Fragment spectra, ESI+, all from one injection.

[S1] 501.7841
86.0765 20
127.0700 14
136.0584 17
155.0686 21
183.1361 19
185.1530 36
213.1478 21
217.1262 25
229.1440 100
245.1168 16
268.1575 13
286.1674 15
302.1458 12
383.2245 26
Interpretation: No confident match or formula. tR 195 s.

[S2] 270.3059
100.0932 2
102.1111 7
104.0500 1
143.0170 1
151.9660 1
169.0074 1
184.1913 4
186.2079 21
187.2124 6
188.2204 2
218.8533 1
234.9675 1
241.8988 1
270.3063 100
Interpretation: Unassigned. tR 310 s.

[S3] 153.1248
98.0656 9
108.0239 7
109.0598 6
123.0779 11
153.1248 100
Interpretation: Tentative composition C8H18NaO+. tR 391 s.

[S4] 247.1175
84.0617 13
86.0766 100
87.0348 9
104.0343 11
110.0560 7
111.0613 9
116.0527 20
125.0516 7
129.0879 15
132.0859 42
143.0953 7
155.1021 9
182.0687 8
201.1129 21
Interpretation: Mass differences fit CH2O2 to 201.1129. tR 91 s.

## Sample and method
Acquired on: maXis
Study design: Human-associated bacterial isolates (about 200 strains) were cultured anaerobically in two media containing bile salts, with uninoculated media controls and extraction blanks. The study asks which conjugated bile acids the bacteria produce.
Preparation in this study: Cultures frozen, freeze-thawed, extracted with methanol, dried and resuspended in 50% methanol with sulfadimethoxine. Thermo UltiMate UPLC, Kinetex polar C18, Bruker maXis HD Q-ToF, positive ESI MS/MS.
Run type: medium control
Medium: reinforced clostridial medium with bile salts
Strain: Parabacteroides sp. 31_2
Method: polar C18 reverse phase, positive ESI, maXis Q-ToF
Extract: methanol
Time: 72 h anaerobic incubation
Dataset: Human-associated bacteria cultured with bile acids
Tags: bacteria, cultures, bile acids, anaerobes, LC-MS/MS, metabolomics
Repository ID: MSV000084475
